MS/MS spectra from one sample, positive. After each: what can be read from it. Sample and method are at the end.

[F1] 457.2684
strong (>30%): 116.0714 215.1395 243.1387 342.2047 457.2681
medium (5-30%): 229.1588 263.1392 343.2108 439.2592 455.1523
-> Ion formula probably C21H37N4O7+. A better scan would help confirm this. (p = 0.71). tR 3.3 min.
Peak formulas, by exact mass: 116.0714: C5H10NO2+; 215.1395: C10H19N2O3+; 229.1588: C16H21O+; 243.1387: C16H19O2+; 263.1392: C14H19N2O3+; 439.2592: C21H35N4O6+ loss of H2O; 457.2681: C21H37N4O7+ (precursor)

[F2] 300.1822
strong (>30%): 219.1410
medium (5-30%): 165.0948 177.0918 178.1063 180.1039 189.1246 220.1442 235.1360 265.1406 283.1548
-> Ion formula probably C15H26NO5+. A better scan would help confirm this. Some main peaks are unassigned, so the spectrum may be mixed. tR 3.4 min.

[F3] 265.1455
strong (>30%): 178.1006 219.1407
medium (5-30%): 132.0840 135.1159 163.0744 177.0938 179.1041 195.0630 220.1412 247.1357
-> Ion formula probably C15H21O4+. tR 3.4 min.

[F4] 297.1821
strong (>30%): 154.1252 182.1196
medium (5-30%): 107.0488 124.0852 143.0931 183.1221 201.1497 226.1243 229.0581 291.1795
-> The ion is C15H25N2O4+. A better scan would help confirm this. Some main peaks are unassigned, so the spectrum may be mixed. tR 3.2 min.

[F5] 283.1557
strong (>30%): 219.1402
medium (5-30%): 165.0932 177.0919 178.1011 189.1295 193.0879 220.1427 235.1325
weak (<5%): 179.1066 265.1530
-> Ion formula probably C15H23O5+. A better scan would help confirm this. Some main peaks are unassigned, so the spectrum may be mixed. tR 3.4 min.

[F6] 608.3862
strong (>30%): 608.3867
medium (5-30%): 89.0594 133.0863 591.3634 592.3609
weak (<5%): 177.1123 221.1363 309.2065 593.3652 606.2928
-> Likely HO-PEG13-OH, OCCOCCOCCOCCOCCOCCOCCOCCOCCOCCOCCOCCOCCO (C26H54O14, [M+NH4]+). Likely class: Organooxygen compounds. (p = 0.82). tR 3.2 min.
Peak formulas, by exact mass: 89.0594: C4H9O2+ (piece *CCOCCO); 133.0863: C6H13O3+ (piece *CCOCCOCCO); 177.1123: C8H17O4+ (piece *CCOCCOCCOCCO); 221.1363: C10H21O5+ (piece *CCOCCOCCOCCOCCO); 309.2065: C18H29O4+; 591.3634: C26H55O14+ loss of NH3; 608.3867: C26H58NO14+ (precursor)
Chance of each structure for C26H54O14 [M+NH4]+: HO-PEG13-OH, OCCOCCOCCOCCOCCOCCOCCOCCOCCOCCOCCOCCOCCO (0.82); something else (0.18)

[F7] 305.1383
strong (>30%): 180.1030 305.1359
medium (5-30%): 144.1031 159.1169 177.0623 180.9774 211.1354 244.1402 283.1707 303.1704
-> Low-mass fragments fit 144.1031 C7H14NO2+. tR 3.4 min.

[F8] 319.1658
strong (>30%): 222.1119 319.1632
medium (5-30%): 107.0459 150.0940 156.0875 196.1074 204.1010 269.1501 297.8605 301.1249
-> Ion formula probably C17H23N2O4+. A better scan would help confirm this. (p = 0.79). tR 3.2 min.
Peak formulas, by exact mass: 107.0459: C2H7N2O3+; 204.1010: C12H14NO2+; 222.1119: C12H16NO3+ loss of C5H7NO; 269.1501: C13H21N2O4+ loss of C4H2; 319.1632: C17H23N2O4+ (precursor)
Chance of each structure for C17H22N2O4 [M+H]+: CCc1c(Cc2[nH]c(C(=O)O)c(C)c2CC)[nH]c(C(=O)O)c1C (0.18); something else (0.82)

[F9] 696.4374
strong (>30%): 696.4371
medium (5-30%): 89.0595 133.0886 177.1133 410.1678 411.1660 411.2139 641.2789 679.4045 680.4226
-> Ion formula probably C30H66NO16+. tR 3.4 min.

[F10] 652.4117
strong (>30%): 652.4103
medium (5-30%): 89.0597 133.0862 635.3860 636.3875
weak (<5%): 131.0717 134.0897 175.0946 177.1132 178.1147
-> Likely HO-PEG14-OH, OCCOCCOCCOCCOCCOCCOCCOCCOCCOCCOCCOCCOCCOCCO (C28H58O15, [M+NH4]+). (p = 0.73). tR 3.2 min.
Peak formulas, by exact mass: 89.0597: C4H9O2+ (piece *CCOCCO); 131.0717: C6H11O3+; 133.0862: C6H13O3+ (piece *CCOCCOCCO); 175.0946: C8H15O4+; 177.1132: C8H17O4+ (piece *CCOCCOCCOCCO); 635.3860: C28H59O15+ loss of NH3; 652.4103: C28H62NO15+ (precursor)
Chance of each structure for C28H58O15 [M+NH4]+: HO-PEG14-OH, OCCOCCOCCOCCOCCOCCOCCOCCOCCOCCOCCOCCOCCOCCO (0.73); something else (0.27)

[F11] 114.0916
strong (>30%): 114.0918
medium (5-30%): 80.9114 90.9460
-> The ion is C6H12NO+. A better scan would help confirm this. tR 3.2 min.

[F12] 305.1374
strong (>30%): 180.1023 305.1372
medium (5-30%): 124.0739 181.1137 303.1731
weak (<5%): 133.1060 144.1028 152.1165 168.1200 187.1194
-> Ion formula probably C15H22NaO5+. This ion alone may not settle the call. tR 3.4 min.

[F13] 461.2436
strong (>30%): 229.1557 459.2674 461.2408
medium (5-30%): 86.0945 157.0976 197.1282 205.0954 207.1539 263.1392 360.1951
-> Ion C20H37N4O6S+, likely [M+H]+ of C20H36N4O6S; structure open. Likely class: Carboxylic acids and derivatives. A better scan would help confirm this. (p = 0.87). tR 3.2 min.
Peak formulas, by exact mass: 157.0976: C7H13N2O2+; 197.1282: C10H17N2O2+; 205.0954: C11H13N2O2+; 207.1539: C9H23N2OS+; 229.1557: C11H21N2O3+; 263.1392: C14H19N2O3+; 461.2408: C20H37N4O6S+ (precursor)

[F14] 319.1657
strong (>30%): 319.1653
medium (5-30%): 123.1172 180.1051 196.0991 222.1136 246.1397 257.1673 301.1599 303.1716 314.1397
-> Ion formula probably C17H23N2O4+. A better scan would help confirm this. tR 3.2 min.

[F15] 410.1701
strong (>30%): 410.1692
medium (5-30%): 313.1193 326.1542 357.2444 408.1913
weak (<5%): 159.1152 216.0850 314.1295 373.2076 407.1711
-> Ion C20H25N3NaO5+, likely [M+Na]+ of C20H25N3O5; structure open. Likely class: Carboxylic acids and derivatives. This ion alone may not settle the call. (p = 0.90). tR 3.3 min.
Peak formulas, by exact mass: 313.1193: C17H17N2O4+ loss of C3H8NNaO; 410.1692: C20H25N3NaO5+ (precursor)

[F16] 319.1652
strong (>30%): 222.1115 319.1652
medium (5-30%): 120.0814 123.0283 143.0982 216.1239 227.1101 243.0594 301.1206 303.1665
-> Ion formula probably C17H23N2O4+. A better scan would help confirm this. tR 3.2 min.

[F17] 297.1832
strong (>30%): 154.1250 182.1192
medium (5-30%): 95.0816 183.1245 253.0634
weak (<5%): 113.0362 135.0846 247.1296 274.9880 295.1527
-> Ion C15H25N2O4+, likely [M+H]+ of C15H24N2O4; structure open. A better scan would help confirm this. (p = 0.78). tR 3.2 min.
Peak formulas, by exact mass: 182.1192: C10H16NO2+

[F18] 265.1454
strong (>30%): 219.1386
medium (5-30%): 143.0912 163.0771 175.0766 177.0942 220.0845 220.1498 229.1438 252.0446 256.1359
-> The ion is C15H21O4+. A better scan would help confirm this. Some main peaks are unassigned, so the spectrum may be mixed. tR 3.4 min.

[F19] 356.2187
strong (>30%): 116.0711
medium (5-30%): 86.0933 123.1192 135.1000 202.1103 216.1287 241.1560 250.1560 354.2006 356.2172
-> Ion formula probably C17H30N3O5+. A better scan would help confirm this. (p = 0.79). tR 3.3 min.
Peak formulas, by exact mass: 116.0711: C5H10NO2+; 241.1560: C12H21N2O3+; 250.1560: C13H20N3O2+; 356.2172: C17H30N3O5+ (precursor)

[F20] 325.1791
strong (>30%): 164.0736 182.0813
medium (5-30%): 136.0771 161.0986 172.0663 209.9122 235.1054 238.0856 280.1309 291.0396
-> Ion formula probably C16H25N2O5+. A better scan would help confirm this. (p = 0.51). tR 3.2 min.
Peak formulas, by exact mass: 136.0771: C8H10NO+; 182.0813: C9H12NO3+; 235.1054: C12H15N2O3+ loss of C4H10O2

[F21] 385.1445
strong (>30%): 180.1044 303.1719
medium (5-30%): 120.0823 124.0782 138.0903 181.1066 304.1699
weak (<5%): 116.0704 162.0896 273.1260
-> Ion formula probably C17H25N2O6S+. A better scan would help confirm this. (p = 0.65). tR 3.3 min.
Peak formulas, by exact mass: 116.0704: C5H10NO2+; 120.0823: C8H10N+; 138.0903: C8H12NO+; 180.1044: C7H18NO2S+; 303.1719: C17H23N2O3+ loss of H2O3S

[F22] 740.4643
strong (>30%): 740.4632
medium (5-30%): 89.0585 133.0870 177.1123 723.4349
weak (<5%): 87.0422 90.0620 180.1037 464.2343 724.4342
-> Ion formula probably C32H70NO17+. (p = 0.75). tR 3.4 min.
Peak formulas, by exact mass: 87.0422: C4H7O2+; 89.0585: C4H9O2+; 133.0870: C6H13O3+; 177.1123: C8H17O4+; 180.1037: C10H14NO2+; 464.2343: C17H38NO13+; 723.4349: C32H67O17+ loss of NH3; 724.4342: C31H66NO17+ loss of CH4; 740.4632: C32H70NO17+ (precursor)

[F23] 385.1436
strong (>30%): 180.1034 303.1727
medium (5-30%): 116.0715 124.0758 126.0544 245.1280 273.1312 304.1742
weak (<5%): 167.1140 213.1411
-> Ion formula probably C17H25N2O6S+. A better scan would help confirm this. (p = 0.73). tR 3.4 min.
Peak formulas, by exact mass: 116.0715: C5H10NO2+; 124.0758: C7H10NO+; 126.0544: C6H8NO2+; 245.1280: C14H17N2O2+; 273.1312: C13H21O6+; 303.1727: C17H23N2O3+ loss of H2O3S

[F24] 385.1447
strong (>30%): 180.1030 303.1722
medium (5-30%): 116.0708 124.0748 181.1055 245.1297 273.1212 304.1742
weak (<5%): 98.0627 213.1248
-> Ion formula probably C17H25N2O6S+. A better scan would help confirm this. (p = 0.72). tR 3.4 min.
Peak formulas, by exact mass: 116.0708: C5H10NO2+; 124.0748: C7H10NO+; 180.1030: C10H14NO2+; 213.1248: C10H17N2O3+; 273.1212: C15H17N2O3+; 303.1722: C17H23N2O3+ loss of H2O3S

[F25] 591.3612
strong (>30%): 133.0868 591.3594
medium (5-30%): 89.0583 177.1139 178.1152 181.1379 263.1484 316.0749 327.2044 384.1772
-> Ion formula probably C26H55O14+. A better scan would help confirm this. tR 3.2 min.

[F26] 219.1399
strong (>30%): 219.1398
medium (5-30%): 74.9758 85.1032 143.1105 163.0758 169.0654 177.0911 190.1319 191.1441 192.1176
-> Ion formula probably C14H19O2+. A better scan would help confirm this. tR 3.4 min.

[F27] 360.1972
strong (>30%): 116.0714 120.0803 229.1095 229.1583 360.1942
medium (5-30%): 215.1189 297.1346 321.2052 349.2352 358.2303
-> Ion C16H30N3O4S+, likely [M+H]+ of C16H29N3O4S; structure open. A better scan would help confirm this. (p = 0.73). tR 3.2 min.
Peak formulas, by exact mass: 116.0714: C5H10NO2+; 120.0803: C8H10N+; 360.1942: C16H30N3O4S+ (precursor)
Chance of each structure for C16H29N3O4S [M+H]+: Met-Pro-Ile, CCC(C)C(NC(=O)C1CCCN1C(=O)C(N)CCSC)C(=O)O (0.27); Met-Pro-Leu, CSCCC(N)C(=O)N1CCCC1C(=O)NC(CC(C)C)C(=O)O (0.04); CSCCC(N)C(=O)N1CCC(C(=O)NC(C(=O)O)C(C)C)CC1 (0.03); something else (0.66)

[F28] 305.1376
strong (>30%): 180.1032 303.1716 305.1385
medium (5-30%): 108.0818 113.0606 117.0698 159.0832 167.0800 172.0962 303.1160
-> Ion formula probably C15H22NaO5+. This ion alone may not settle the call. Some main peaks are unassigned, so the spectrum may be mixed. tR 3.4 min.

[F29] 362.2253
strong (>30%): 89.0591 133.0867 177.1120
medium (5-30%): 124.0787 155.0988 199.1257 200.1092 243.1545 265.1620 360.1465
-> Low-mass fragments fit 89.0591 C4H9O2+. Possible markers: 89.0591 (polyethylene glycol unit). tR 3.4 min.

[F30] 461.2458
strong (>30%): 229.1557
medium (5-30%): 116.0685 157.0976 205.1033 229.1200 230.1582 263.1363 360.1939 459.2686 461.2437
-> Ion C20H37N4O6S+, likely [M+H]+ of C20H36N4O6S; structure open. A better scan would help confirm this. (p = 0.90). tR 3.2 min.
Peak formulas, by exact mass: 157.0976: C7H13N2O2+; 205.1033: C13H17S+; 229.1557: C11H21N2O3+; 461.2437: C20H37N4O6S+ (precursor)
Chance of each structure for C20H36N4O6S [M+H]+: CCC(C)C(NC(=O)C1CCCN1C(=O)C(CCSC)NC(=O)C(N)C(C)O)C(=O)O (in silico) (0.11); CSCCC(NC(=O)C(N)C(C)O)C(=O)N1CCCC1C(=O)NC(CC(C)C)C(=O)O (in silico) (0.05); something else (0.84)

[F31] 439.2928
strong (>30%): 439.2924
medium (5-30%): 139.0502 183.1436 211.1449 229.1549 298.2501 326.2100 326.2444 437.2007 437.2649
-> Ion C22H39N4O5+, likely [M+H]+ of C22H38N4O5; structure open. Likely class: Polypeptides. A better scan would help confirm this. (p = 0.91). tR 3.3 min.
Peak formulas, by exact mass: 139.0502: C6H7N2O2+; 211.1449: C11H19N2O2+; 229.1549: C11H21N2O3+; 326.2444: C17H32N3O3+; 439.2924: C22H39N4O5+ (precursor)
Chance of each structure for C22H38N4O5 [M+H]+: CCC(C)C(N)C(=O)N1CCCC1C(=O)NC(CC(C)C)C(=O)N1CCCC1C(=O)O (in silico) (0.06); CC(C)CC(N)C(=O)N1CCCC1C(=O)NC(CC(C)C)C(=O)N1CCCC1C(=O)O (in silico) (0.06); CCC(C)C(NC(=O)C1CCCN1C(=O)C(N)CC(C)C)C(=O)N1CCCC1C(=O)O (in silico) (0.04); something else (0.84)

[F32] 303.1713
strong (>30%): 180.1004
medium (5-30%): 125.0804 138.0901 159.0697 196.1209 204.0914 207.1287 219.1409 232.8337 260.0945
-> Ion C17H23N2O3+, likely [M+H]+ of C17H22N2O3; structure open. A better scan would help confirm this. (p = 0.75). tR 3.3 min.
Peak formulas, by exact mass: 138.0901: C8H12NO+; 180.1004: C10H14NO2+

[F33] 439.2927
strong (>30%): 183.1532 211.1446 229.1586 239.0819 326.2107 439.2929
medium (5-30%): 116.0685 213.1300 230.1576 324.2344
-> Ion C22H39N4O5+, likely [M+H]+ of C22H38N4O5; structure open. Likely class: Polypeptides. A better scan would help confirm this. (p = 0.89). tR 3.2 min.
Peak formulas, by exact mass: 211.1446: C11H19N2O2+; 229.1586: C16H21O+; 239.0819: C14H11N2O2+; 326.2107: C21H28NO2+; 439.2929: C22H39N4O5+ (precursor)

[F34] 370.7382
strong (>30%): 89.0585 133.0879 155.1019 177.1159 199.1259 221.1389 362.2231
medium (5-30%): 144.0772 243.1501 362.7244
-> Low-mass fragments fit 89.0585 C4H9O2+. Possible markers: 89.0585 (polyethylene glycol unit). tR 3.5 min.

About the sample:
Species: Mus musculus
Instrument: maXis
Preparation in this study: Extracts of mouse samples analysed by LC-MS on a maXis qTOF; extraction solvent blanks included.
Model: MUP-uPA
Project: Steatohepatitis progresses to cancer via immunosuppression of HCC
Keywords: HCC, NAFLD, NASH
